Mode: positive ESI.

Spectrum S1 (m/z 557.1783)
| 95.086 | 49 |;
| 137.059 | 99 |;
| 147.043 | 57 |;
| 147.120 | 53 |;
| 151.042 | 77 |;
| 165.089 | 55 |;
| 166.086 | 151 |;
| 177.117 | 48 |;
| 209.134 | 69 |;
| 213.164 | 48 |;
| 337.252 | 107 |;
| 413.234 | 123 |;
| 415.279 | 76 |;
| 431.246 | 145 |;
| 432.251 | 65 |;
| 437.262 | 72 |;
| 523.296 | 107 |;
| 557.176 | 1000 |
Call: By mass alone: 95.086 C7H11+. No formula scored well. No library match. RT = 234 s

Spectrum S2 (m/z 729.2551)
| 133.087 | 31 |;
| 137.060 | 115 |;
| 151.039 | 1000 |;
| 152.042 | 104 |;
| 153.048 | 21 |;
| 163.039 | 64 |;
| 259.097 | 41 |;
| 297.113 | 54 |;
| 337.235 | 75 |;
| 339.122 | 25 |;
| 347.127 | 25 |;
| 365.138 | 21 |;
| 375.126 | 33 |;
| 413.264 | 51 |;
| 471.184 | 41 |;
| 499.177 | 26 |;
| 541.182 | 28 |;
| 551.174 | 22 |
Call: Ion C40H41O13+, likely [M+H]+ of C40H40O13; structure open. RT = 239 s.
Assigned peaks: 137.060: C8H9O2+; 151.039: C8H7O3+; 163.039: C9H7O3+; 259.097: C15H15O4+; 297.113: C18H17O4+

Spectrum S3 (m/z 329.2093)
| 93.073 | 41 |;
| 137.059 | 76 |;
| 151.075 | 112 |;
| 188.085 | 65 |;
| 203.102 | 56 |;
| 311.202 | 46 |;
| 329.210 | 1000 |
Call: Ion formula probably C19H30NaO3+. A better scan would help confirm this. RT = 242 s

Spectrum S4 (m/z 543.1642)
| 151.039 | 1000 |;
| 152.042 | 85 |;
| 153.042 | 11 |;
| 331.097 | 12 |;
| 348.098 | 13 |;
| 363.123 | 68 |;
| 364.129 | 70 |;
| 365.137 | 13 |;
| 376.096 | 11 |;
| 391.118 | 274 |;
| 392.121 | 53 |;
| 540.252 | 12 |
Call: Ion formula probably C31H27O9+. RT = 243 s.
Assigned peaks: 151.039: C8H7O3+; 363.123: C22H19O5+; 391.118: C23H19O6+

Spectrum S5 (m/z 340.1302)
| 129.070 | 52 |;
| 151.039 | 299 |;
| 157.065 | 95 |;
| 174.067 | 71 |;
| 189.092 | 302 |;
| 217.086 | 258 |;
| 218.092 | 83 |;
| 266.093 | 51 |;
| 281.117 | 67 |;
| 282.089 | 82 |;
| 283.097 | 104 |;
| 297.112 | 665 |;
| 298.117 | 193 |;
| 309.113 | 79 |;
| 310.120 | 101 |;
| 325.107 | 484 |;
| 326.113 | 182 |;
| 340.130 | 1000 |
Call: Reads as calcium adduct ion (CaC14H24N2O5+). RT = 244 s

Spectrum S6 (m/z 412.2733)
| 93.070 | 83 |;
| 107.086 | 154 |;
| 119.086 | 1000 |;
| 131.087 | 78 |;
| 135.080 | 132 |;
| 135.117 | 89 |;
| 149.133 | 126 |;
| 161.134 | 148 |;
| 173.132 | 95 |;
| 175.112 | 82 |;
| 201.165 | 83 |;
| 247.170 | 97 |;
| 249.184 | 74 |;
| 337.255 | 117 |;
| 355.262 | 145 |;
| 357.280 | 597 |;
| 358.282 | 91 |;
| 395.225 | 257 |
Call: By mass alone: 173.132 C13H17+, 149.133 C11H17+, 135.117 C10H15+, 119.086 C9H11+, 107.086 C8H11+, 93.070 C7H9+. No formula scored well. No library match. RT = 261 s

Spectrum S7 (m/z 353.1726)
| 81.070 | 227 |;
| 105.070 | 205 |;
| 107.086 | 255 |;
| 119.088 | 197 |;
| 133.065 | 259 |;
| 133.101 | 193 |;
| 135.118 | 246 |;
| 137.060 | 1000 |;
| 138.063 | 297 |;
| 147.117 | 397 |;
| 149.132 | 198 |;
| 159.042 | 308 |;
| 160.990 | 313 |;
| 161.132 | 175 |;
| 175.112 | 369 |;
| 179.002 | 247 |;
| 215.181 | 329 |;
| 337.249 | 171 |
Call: Ion C20H26NaO4+, likely [M+Na]+ of C20H26O4; structure open. Likely class: Dibenzylbutane lignans. RT = 262 s.
Assigned peaks: 81.070: C6H9+; 105.070: C8H9+; 107.086: C8H11+; 133.065: C9H9O+; 133.101: C10H13+; 135.118: C10H15+; 137.060: C8H9O2+; 147.117: C11H15+; 159.042: C8H8NaO2+; 161.132: C12H17+; 175.112: C12H15O+
Candidates for C20H26O4 [M+Na]+, with the chance of each: dihydroguaiaretic acid, COc1cc(CC(C)C(C)Cc2ccc(O)c(OC)c2)ccc1O 47%; not listed 53%

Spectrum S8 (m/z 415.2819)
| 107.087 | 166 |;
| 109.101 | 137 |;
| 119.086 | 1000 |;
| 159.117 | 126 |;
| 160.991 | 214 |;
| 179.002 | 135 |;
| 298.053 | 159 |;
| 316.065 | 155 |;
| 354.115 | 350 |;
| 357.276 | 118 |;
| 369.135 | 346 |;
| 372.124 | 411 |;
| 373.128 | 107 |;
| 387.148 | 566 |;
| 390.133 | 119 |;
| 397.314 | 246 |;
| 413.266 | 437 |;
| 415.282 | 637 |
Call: [M+Na]+ of C24H40O4; a weak lead is Deoxycholic acid, CC(CCC(=O)O)C1CCC2C3CCC4CC(O)CCC4(C)C3CC(O)C12C or something close to it. Some main peaks are unassigned, so the spectrum may be mixed. RT = 262 s

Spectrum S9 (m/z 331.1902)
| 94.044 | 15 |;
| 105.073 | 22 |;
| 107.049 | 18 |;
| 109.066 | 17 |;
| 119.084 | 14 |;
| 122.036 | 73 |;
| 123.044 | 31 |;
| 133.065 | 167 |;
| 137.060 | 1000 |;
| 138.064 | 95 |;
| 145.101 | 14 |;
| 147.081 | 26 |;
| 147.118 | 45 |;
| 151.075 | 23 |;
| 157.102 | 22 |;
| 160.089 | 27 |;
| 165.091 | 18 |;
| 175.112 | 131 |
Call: Likely dihydroguaiaretic acid, COc1cc(CC(C)C(C)Cc2ccc(O)c(OC)c2)ccc1O (C20H26O4, [M+H]+). Likely class: Dibenzylbutane lignans. RT = 263 s.
Assigned peaks: 133.065: C9H9O+; 137.060: C8H9O2+ (*Cc1ccc(O)c(OC)c1); 147.118: C11H15+; 175.112: C12H15O+
Candidates for C20H26O4 [M+H]+, with the chance of each: dihydroguaiaretic acid, COc1cc(CC(C)C(C)Cc2ccc(O)c(OC)c2)ccc1O 73%; not listed 27%

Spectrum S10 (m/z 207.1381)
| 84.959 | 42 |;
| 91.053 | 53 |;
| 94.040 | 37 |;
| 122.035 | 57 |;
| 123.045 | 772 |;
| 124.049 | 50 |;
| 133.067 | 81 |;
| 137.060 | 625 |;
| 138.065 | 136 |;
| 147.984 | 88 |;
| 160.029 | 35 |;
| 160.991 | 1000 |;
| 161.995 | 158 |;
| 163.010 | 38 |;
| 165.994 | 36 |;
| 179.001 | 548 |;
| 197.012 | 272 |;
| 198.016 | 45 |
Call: By mass alone: 137.060 C8H9O2+, 123.045 C7H7O2+. No formula scored well. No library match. RT = 264 s

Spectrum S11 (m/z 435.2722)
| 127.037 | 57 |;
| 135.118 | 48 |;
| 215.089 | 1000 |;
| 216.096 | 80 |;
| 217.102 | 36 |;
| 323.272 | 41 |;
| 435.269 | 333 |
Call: Ion formula probably C23H40NaO6+. This ion alone may not settle the call. RT = 288 s.
Assigned peaks: 127.037: C4H8NaO3+; 135.118: C10H15+; 215.089: C8H16NaO5+; 435.269: C23H40NaO6+ precursor

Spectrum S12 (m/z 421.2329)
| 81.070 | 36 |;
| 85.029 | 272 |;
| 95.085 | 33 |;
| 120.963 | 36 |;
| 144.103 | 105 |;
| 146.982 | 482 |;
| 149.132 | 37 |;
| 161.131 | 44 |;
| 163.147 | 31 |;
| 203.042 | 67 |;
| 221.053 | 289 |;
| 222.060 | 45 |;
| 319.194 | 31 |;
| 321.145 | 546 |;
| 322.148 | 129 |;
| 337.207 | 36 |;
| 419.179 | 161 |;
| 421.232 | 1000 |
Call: [M+Na]+ of C18H39O7P; a weak lead is Tri(butoxyethyl)phosphate, CCCCOCCOP(=O)(OCCOCCCC)OCCOCCCC or something close to it. Likely class: Organic phosphoric acids and derivatives. RT = 308 s.
Assigned peaks: 81.070: C6H9+; 85.029: C4H5O2+; 95.085: C7H11+; 146.982: C2H5NaO4P+; 149.132: C11H17+; 321.145: C12H27NaO6P+; 421.232: C18H39NaO7P+ precursor
Candidates for C18H39O7P [M+Na]+, with the chance of each: Tri(butoxyethyl)phosphate, CCCCOCCOP(=O)(OCCOCCCC)OCCOCCCC 44%; tris[2-(2-methylpropoxy)ethyl] phosphate, CC(C)COCCOP(=O)(OCCOCC(C)C)OCCOCC(C)C 16%; tris[2-[(2-methylpropan-2-yl)oxy]ethyl] phosphate, CC(C)(C)OCCOP(=O)(OCCOC(C)(C)C)OCCOC(C)(C)C 6%; tris[1-(2-methylpropoxy)ethyl] phosphate, CC(C)COC(C)OP(=O)(OC(C)OCC(C)C)OC(C)OCC(C)C 4%; not listed 30%

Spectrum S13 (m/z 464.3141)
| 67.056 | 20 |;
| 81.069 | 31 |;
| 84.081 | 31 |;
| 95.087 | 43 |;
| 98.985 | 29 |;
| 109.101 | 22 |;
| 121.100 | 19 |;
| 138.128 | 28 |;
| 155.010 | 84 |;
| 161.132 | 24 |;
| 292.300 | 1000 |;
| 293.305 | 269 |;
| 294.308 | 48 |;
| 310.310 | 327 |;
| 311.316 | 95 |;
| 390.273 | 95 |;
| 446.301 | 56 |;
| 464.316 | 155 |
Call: Ion C23H47NO6P+, likely [M+H]+ of C23H46NO6P; structure open. Likely class: Glycerophospholipids. A better scan would help confirm this. RT = 312 s.
Assigned peaks: 155.010: C3H8O5P+; 292.300: C20H38N+; 310.310: C20H40NO+; 464.316: C23H47NO6P+ precursor
Candidates for C23H46NO6P [M+H]+, with the chance of each: CCCCCC=CCC=CCCCCCCCCNCCOP(=O)(O)OCC(O)CO (in silico) 12%; not listed 88%

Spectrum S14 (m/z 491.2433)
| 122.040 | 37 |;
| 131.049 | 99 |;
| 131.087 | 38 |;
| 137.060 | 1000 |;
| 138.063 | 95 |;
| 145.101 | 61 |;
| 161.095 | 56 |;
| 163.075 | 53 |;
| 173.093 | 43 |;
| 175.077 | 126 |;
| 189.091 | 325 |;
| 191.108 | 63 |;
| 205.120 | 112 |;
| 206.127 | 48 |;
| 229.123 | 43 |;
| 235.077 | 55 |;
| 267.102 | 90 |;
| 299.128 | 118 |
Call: Ion formula probably C30H35O6+. RT = 314 s.
Assigned peaks: 131.049: C9H7O+; 137.060: C8H9O2+; 145.101: C11H13+; 163.075: C10H11O2+; 189.091: C12H13O2+; 191.108: C12H15O2+; 229.123: C15H17O2+; 235.077: C16H11O2+; 267.102: C17H15O3+; 299.128: C18H19O4+

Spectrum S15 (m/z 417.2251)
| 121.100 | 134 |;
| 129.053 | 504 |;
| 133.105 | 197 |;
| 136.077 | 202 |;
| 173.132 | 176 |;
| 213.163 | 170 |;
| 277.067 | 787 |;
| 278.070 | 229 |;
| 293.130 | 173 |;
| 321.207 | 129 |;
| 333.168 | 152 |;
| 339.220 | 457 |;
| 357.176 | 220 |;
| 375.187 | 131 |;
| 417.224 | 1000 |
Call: Ion formula probably C22H34NaO6+. RT = 332 s

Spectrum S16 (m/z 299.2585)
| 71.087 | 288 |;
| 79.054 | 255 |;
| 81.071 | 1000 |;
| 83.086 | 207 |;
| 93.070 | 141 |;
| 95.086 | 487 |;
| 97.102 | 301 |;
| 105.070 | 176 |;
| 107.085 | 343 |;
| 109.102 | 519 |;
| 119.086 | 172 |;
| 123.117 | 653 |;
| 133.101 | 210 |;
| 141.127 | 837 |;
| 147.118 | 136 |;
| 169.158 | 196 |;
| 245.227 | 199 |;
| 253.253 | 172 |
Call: [M+H]+ of C18H34O3; best candidate, uncertain: 10-Oxooctadecanoic acid, CCCCCCCCC(=O)CCCCCCCCC(=O)O. Likely class: Fatty Acyls. RT = 346 s.
Assigned peaks: 71.087: C5H11+; 79.054: C6H7+; 81.071: C6H9+; 83.086: C6H11+; 93.070: C7H9+; 95.086: C7H11+; 97.102: C7H13+; 105.070: C8H9+; 107.085: C8H11+; 109.102: C8H13+; 119.086: C9H11+; 123.117: C9H15+; 133.101: C10H13+; 141.127: C9H17O+; 169.158: C11H21O+; 245.227: C18H29+ (loss of 3 H2O); 253.253: C17H33O+ (loss of CH2O2)
Candidates for C18H34O3 [M+H]+, with the chance of each: 10-Oxooctadecanoic acid, CCCCCCCCC(=O)CCCCCCCCC(=O)O 64%; not listed 36%

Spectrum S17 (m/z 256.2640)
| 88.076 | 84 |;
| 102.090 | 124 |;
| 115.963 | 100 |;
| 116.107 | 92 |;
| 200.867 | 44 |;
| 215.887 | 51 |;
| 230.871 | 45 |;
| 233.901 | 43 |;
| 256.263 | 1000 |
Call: Ion C16H34NO+, likely [M+H]+ of C16H33NO; structure open. RT = 378 s

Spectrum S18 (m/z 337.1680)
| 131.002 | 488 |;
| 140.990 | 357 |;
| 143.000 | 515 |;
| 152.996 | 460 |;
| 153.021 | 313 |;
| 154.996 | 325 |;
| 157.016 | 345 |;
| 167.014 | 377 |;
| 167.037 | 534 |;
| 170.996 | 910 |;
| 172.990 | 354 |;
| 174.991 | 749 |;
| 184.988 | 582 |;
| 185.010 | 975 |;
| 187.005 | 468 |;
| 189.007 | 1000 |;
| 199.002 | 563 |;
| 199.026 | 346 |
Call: Reads as metal adduct ion. RT = 396 s

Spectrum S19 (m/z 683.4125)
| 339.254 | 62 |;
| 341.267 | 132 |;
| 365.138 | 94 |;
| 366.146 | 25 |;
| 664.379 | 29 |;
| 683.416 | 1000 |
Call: Tentative formulas, best first: C38H60NaO9+ (score 0.26, explains 86%). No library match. RT = 404 s

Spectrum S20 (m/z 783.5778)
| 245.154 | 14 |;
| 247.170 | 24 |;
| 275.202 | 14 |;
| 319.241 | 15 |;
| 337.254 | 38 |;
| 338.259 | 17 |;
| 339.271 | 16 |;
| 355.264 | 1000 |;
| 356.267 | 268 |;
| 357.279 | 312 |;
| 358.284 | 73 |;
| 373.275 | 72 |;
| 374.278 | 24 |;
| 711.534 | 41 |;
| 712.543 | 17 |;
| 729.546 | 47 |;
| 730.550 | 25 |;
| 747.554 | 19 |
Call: [M+H]+ of C48H78O8; a weak lead is CC(CCC(=O)O)C1CCC2C3C(O)CC4CC(OC(=O)CCC(C)C5CCC6C7C(O)CC8CC(O)CCC8(C)C7CC(O)C56C)CCC4(C)C3CCC12C or something close to it. RT = 407 s.
Assigned peaks: 355.264: C24H35O2+; 357.279: C24H37O2+; 373.275: C24H37O3+; 711.534: C48H71O4+ (loss of H8O4); 729.546: C48H73O5+ (loss of 3 H2O)
Candidates for C48H78O8 [M+H]+, with the chance of each: CC(CCC(=O)O)C1CCC2C3C(O)CC4CC(OC(=O)CCC(C)C5CCC6C7C(O)CC8CC(O)CCC8(C)C7CC(O)C56C)CCC4(C)C3CCC12C 37%; CC(CCC(=O)OC1CCC2(C)C(C1)CC(O)C1C2CC(O)C2(C)C(C(C)CCC(=O)O)CCC12)C1CCC2C3CCC4CC(O)CCC4(C)C3CC(O)C12C 12%; CC(CCC(=O)OC1CCC2(C)C(C1)CC(O)C1C2CC(O)C2(C)C(C(C)CCC(=O)O)CCC12)C1CCC2C3C(O)CC4CC(O)CCC4(C)C3CCC12C 7%; not listed 44%

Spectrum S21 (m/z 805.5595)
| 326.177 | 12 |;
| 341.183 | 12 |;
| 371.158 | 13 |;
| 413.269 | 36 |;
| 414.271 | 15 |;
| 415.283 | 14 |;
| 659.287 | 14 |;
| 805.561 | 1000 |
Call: Ion formula probably C48H78NaO8+. This ion alone may not settle the call. RT = 408 s

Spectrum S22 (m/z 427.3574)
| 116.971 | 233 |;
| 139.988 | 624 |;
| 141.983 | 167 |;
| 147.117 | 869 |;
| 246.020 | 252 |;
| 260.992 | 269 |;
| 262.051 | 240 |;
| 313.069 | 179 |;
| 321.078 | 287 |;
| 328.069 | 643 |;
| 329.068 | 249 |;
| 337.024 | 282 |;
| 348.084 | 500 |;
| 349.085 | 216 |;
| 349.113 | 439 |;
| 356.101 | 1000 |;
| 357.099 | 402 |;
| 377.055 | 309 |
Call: Composition C29H47O2+; not identified further. A better scan would help confirm this. Some main peaks are unassigned, so the spectrum may be mixed. RT = 409 s

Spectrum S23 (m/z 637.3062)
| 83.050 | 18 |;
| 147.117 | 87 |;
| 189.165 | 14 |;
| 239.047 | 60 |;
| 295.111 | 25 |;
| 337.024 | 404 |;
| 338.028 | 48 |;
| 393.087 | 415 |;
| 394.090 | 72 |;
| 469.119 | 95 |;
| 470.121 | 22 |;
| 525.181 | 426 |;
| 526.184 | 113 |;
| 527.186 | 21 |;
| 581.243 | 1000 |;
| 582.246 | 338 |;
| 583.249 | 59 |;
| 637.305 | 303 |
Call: Ion formula probably C33H51O8P2+. RT = 410 s.
Assigned peaks: 147.117: C11H15+; 239.047: C11H12O4P+; 337.024: C11H15O8P2+; 393.087: C15H23O8P2+; 469.119: C21H27O8P2+; 525.181: C25H35O8P2+; 581.243: C29H43O8P2+ (loss of C4H8); 637.305: C33H51O8P2+ precursor
Candidates for C33H50O8P2 [M+H]+, with the chance of each: CC(C)(C)c1ccc(OP2(=O)OCC3(CO2)COP(=O)(Oc2ccc(C(C)(C)C)cc2C(C)(C)C)OC3)c(C(C)(C)C)c1 47%; not listed 53%

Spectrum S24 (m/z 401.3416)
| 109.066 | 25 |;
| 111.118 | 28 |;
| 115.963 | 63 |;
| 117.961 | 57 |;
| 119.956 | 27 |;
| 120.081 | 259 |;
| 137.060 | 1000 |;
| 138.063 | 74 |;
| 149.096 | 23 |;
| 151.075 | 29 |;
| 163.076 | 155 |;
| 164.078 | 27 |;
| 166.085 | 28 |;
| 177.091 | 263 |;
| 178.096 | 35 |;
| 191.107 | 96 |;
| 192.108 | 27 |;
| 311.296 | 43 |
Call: Tentative formulas, best first: C27H45O2+ (score 0.85, explains 56%). Assuming C27H45O2+: fragment formulas: 311.296 C20H39O2+, 191.107 C12H15O2+, 177.091 C11H13O2+, 163.076 C10H11O2+, 137.060 C8H9O2+. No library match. RT = 415 s

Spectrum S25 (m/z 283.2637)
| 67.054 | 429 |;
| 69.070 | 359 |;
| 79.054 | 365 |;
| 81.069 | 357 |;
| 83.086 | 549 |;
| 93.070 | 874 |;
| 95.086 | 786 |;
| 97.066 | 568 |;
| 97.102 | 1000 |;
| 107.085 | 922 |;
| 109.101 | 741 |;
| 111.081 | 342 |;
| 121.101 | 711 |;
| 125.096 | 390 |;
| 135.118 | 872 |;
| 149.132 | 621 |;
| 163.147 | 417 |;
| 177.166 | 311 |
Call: Ion C18H35O2+, likely [M+H]+ of C18H34O2; structure open. RT = 427 s.
Assigned peaks: 67.054: C5H7+; 69.070: C5H9+; 79.054: C6H7+; 81.069: C6H9+; 83.086: C6H11+; 93.070: C7H9+; 95.086: C7H11+; 97.066: C6H9O+; 97.102: C7H13+; 107.085: C8H11+; 109.101: C8H13+; 111.081: C7H11O+; 121.101: C9H13+; 125.096: C8H13O+; 135.118: C10H15+; 149.132: C11H17+
